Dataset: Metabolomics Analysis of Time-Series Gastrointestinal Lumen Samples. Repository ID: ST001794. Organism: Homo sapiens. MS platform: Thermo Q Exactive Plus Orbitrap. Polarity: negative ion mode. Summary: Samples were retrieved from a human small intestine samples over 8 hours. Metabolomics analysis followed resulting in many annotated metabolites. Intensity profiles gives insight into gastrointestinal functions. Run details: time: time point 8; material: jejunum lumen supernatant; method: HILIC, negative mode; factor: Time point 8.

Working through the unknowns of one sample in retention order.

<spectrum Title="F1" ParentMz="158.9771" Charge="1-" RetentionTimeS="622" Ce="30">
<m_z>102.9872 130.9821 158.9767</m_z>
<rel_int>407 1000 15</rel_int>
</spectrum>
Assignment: Probably not a sample metabolite as such: magnesium adduct ion, MgC3H3O6-. (p = 0.86)

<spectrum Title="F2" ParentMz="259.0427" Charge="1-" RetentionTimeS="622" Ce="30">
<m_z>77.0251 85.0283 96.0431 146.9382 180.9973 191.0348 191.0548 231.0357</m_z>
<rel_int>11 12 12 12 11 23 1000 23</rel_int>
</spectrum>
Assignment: Tentatively Quinic acid, O=C(O)C1(O)CC(O)C(O)C(O)C1 (C7H12O6, [M-H+HCOONa]-). Class: Organooxygen compounds. This ion alone may not settle the call. (p = 0.70).
Assigned peaks: m/z 191.0548 C7H11O6- loss of CHNaO2

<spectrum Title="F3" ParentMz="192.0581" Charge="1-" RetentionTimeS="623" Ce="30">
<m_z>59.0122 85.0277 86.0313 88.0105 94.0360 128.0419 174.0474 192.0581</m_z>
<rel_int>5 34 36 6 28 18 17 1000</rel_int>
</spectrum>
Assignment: The ion is C7H11O6-. What was isolated is the M+1 isotope of that ion.

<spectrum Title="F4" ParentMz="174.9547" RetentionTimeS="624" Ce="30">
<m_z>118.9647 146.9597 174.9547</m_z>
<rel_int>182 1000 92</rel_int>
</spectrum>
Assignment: Probably not a sample metabolite as such: calcium adduct ion, CaC3H3O6-. (p = 0.89)

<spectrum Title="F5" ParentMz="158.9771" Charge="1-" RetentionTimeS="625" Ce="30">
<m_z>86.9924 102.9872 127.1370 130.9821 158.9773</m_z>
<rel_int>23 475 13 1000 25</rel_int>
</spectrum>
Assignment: Probably not a sample metabolite as such: magnesium adduct ion, MgC3H3O6-. (p = 0.86)

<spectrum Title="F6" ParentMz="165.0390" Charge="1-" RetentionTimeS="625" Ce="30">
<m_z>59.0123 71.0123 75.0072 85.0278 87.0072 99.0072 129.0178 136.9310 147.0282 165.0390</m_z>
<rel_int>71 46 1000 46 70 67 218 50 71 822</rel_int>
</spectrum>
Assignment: [M-H]- of C5H10O6, probably Xylonic acid, O=C(O)C(O)C(O)C(O)CO. (p = 0.80).
Structure candidates for C5H10O6 [M-H]-, most likely first: Xylonic acid, O=C(O)C(O)C(O)C(O)CO, p=0.80 | something else, p=0.20
Assigned peaks: m/z 59.0123 C2H3O2- acetate or sugar cross-ring ion | m/z 71.0123 C3H3O2- loss of C2H6O4 | m/z 75.0072 C2H3O3- loss of C3H6O3 | m/z 85.0278 C4H5O2- loss of CH4O4 | m/z 87.0072 C3H3O3- loss of C2H6O3 | m/z 99.0072 C4H3O3- loss of CH6O3 | m/z 129.0178 C5H5O4- loss of 2 H2O | m/z 147.0282 C5H7O5- loss of H2O | m/z 165.0390 C5H9O6- (precursor)

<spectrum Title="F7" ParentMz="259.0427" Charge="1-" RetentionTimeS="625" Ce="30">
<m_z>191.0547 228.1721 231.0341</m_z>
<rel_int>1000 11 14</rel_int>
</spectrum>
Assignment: Tentatively Quinic acid, O=C(O)C1(O)CC(O)C(O)C(O)C1 (C7H12O6, [M-H+HCOONa]-). This ion alone may not settle the call. (p = 0.69).
Assigned peaks: m/z 191.0547 C7H11O6- loss of CHNaO2

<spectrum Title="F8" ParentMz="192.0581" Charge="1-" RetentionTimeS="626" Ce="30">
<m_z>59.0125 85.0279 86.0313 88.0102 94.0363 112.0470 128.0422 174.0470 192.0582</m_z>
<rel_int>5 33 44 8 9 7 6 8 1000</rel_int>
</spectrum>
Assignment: The ion is C7H11O6-. What was isolated is the M+1 isotope of that ion.

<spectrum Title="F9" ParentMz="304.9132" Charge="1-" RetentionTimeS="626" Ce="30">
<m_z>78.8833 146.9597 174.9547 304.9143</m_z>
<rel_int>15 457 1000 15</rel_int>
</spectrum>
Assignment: Reads as inorganic or metal-containing ion. A better scan would help confirm this. (p = 0.78)

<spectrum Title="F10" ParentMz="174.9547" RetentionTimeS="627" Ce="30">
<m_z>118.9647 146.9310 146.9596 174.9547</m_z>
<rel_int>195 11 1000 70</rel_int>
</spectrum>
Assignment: Probably not a sample metabolite as such: calcium adduct ion, CaC3H3O6-. A better scan would help confirm this. (p = 0.87)

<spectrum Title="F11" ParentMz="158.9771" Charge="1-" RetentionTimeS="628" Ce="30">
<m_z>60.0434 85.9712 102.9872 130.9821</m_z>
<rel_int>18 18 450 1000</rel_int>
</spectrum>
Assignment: Probably not a sample metabolite as such: magnesium adduct ion, MgC3H3O6-. A better scan would help confirm this. (p = 0.84)

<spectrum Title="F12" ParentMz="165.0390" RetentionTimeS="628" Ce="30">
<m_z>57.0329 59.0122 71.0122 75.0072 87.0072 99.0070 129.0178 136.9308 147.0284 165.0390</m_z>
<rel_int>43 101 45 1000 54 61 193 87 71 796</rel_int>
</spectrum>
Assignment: [M-H]- of C5H10O6, probably Xylonic acid, O=C(O)C(O)C(O)C(O)CO. (p = 0.80).
Structure candidates for C5H10O6 [M-H]-, most likely first: Xylonic acid, O=C(O)C(O)C(O)C(O)CO, p=0.80 | something else, p=0.20
Assigned peaks: m/z 57.0329 C3H5O- | m/z 59.0122 C2H3O2- acetate or sugar cross-ring ion | m/z 71.0122 C3H3O2- loss of C2H6O4 | m/z 75.0072 C2H3O3- loss of C3H6O3 | m/z 87.0072 C3H3O3- loss of C2H6O3 | m/z 99.0070 C4H3O3- loss of CH6O3 | m/z 129.0178 C5H5O4- loss of 2 H2O | m/z 147.0284 C5H7O5- loss of H2O | m/z 165.0390 C5H9O6- (precursor)

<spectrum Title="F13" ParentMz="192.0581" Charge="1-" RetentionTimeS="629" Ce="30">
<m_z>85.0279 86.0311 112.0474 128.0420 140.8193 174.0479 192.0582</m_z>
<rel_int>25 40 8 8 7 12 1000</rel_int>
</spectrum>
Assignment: Tentative composition C7H11O6-. What was isolated is the M+1 isotope of that ion.

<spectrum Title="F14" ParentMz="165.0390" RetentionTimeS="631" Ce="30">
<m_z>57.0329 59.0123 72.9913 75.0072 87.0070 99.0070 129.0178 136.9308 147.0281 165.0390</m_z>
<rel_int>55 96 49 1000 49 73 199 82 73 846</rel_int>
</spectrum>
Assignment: [M-H]- of C5H10O6, probably Xylonic acid, O=C(O)C(O)C(O)C(O)CO. (p = 0.80).
Structure candidates for C5H10O6 [M-H]-, most likely first: Xylonic acid, O=C(O)C(O)C(O)C(O)CO, p=0.80 | something else, p=0.20
Assigned peaks: m/z 57.0329 C3H5O- | m/z 59.0123 C2H3O2- acetate or sugar cross-ring ion | m/z 72.9913 C2HO3- loss of C3H8O3 | m/z 75.0072 C2H3O3- loss of C3H6O3 | m/z 87.0070 C3H3O3- loss of C2H6O3 | m/z 99.0070 C4H3O3- loss of CH6O3 | m/z 129.0178 C5H5O4- loss of 2 H2O | m/z 147.0281 C5H7O5- loss of H2O | m/z 165.0390 C5H9O6- (precursor)

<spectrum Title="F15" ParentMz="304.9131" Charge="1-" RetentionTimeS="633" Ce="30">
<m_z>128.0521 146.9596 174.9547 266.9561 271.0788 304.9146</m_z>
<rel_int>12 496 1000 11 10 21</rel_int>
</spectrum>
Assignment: Reads as inorganic or metal-containing ion. (p = 0.65)
